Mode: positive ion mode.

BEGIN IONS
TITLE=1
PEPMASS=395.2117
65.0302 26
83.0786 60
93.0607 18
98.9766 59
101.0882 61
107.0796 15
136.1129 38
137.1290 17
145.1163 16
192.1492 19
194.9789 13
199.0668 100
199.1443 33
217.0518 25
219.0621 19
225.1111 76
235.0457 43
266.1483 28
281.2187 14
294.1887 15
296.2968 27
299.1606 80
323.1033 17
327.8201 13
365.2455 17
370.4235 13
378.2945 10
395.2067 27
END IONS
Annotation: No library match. No formula scored well. It comes off at 12.0 min. CE 15.

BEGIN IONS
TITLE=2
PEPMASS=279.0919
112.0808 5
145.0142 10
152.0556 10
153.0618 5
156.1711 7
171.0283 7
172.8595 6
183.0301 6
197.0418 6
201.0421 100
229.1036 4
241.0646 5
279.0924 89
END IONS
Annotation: Composition C18H16OP+; not identified further. Much of the strong signal is not assigned to this ion. It comes off at 11.9 min. CE 15.

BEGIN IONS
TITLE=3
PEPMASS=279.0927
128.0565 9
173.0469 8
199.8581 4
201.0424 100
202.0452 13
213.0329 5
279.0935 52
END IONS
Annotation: Likely Triphenylphosphine oxide, O=P(c1ccccc1)(c1ccccc1)c1ccccc1 (C18H15OP, [M+H]+). Much of the strong signal is not assigned to this ion. It comes off at 12.1 min. CE 15.

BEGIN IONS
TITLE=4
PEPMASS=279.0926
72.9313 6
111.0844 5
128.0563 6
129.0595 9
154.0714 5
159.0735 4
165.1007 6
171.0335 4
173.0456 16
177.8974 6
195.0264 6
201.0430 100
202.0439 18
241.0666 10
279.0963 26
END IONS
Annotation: Composition C18H16OP+; not identified further. This scan alone may not settle the call. Much of the strong signal is not assigned to this ion. It comes off at 11.9 min. CE 15.

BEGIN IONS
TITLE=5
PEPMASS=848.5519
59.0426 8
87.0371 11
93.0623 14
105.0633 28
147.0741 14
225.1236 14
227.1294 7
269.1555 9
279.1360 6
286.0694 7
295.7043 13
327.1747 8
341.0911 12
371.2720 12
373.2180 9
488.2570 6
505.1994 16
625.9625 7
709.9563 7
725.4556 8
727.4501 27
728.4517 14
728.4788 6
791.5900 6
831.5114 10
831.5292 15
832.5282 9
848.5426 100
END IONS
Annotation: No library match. No formula scored well. Precursor loses NH3 to 831.5292. It comes off at 11.9 min. CE 15.

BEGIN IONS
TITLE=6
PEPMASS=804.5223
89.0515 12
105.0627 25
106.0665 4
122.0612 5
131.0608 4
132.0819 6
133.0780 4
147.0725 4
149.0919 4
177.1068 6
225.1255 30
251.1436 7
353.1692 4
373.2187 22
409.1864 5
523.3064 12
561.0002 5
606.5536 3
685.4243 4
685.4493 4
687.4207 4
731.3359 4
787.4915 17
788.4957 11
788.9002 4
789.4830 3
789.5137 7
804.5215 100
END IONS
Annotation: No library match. No formula scored well. Precursor loses NH3 to 787.4915. It comes off at 11.9 min. CE 15.

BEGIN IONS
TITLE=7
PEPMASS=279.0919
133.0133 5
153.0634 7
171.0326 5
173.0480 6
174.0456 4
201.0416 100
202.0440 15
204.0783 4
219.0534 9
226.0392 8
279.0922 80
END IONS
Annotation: [M+H]+ of C18H15OP; best candidate, uncertain: Triphenylphosphine oxide, O=P(c1ccccc1)(c1ccccc1)c1ccccc1. Much of the strong signal is not assigned to this ion. It comes off at 12.0 min. CE 15.

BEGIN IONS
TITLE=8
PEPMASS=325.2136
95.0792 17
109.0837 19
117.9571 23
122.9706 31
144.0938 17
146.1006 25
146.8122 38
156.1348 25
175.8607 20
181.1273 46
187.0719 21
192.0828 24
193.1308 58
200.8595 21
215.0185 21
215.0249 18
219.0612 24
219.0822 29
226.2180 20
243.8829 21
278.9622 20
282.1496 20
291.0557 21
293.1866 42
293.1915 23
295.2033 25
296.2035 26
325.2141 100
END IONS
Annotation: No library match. No formula scored well. Precursor loses CH2O to 295.2033, CH4O to 293.1866. It comes off at 11.9 min. CE 15.

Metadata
Mass spectrometer: Waters SYNAPT G2-S
